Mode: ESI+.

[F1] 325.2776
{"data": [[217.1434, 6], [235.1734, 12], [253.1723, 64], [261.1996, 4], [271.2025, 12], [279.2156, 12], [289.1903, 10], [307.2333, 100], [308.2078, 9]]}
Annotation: Ion formula C20H37O3+; adduct and structure open. This scan alone may not settle the call. Some main peaks are unassigned, so the spectrum may be mixed. Eluted at 1241 s.

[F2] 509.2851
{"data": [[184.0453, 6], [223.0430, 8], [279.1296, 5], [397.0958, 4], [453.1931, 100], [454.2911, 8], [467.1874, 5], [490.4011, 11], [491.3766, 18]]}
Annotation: Tentative composition C29H43NaO4P+. This ion alone may not settle the call. Eluted at 1240 s.

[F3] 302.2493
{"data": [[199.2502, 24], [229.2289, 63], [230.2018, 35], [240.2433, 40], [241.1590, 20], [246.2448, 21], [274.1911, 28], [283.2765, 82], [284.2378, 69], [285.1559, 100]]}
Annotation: Tentative composition C18H33NNaO+. This ion alone may not settle the call. Eluted at 1248 s.

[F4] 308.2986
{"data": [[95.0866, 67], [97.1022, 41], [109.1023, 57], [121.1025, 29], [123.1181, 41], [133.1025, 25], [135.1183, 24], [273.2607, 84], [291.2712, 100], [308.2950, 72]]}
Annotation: Probably FA 20:2 amide, C20H37NO, as [M+H]+. Eluted at 1243 s.
Assigned peaks: 95.0866 = C7H11+; 97.1022 = C7H13+; 109.1023 = C8H13+; 121.1025 = C9H13+; 123.1181 = C9H15+; 133.1025 = C10H13+; 135.1183 = C10H15+; 273.2607 = C20H33+ (loss of H2O + NH3); 291.2712 = C20H35O+ (loss of NH3); 308.2950 = precursor

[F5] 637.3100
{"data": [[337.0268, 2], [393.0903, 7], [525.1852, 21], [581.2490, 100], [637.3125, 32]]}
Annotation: Tentative formulas, best first: C29H49O15+, score 0.37. Neutral losses: C4H8 to 581.2490. Eluted at 1250 s.

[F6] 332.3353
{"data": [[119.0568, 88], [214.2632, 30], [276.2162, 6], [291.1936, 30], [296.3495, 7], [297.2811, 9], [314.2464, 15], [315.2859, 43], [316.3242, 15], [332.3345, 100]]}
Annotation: Ion formula C23H42N+; adduct and structure open. This scan alone may not settle the call. Some main peaks are unassigned, so the spectrum may be mixed. Eluted at 1249 s.

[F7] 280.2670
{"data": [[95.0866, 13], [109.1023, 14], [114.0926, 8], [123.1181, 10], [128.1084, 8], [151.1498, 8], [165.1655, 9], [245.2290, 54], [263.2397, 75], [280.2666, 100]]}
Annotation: A weak lead: FA 18:2 amide, C18H33NO, [M+H]+. Eluted at 1253 s.
Assigned peaks: 95.0866 = C7H11+; 109.1023 = C8H13+; 114.0926 = C6H12NO+; 123.1181 = C9H15+; 128.1084 = C7H14NO+; 151.1498 = C11H19+; 165.1655 = C12H21+; 245.2290 = C18H29+ (loss of H2O + NH3); 263.2397 = C18H31O+ (loss of NH3); 280.2666 = precursor

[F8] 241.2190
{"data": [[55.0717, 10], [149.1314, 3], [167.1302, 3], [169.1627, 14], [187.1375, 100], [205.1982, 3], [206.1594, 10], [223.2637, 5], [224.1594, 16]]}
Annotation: Ion formula C15H29O2+; adduct and structure open. This scan alone may not settle the call. Some main peaks are unassigned, so the spectrum may be mixed. Eluted at 1270 s.

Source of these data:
Organism or sample type: Mus musculus
Acquired on: LTQ Orbitrap Velos
Preparation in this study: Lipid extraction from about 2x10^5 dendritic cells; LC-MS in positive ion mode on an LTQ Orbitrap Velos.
Treatment: West Nile virus wild type (WNV-NY)
Method: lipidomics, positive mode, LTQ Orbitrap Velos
Material: dendritic cells
Time: 12 h
Project: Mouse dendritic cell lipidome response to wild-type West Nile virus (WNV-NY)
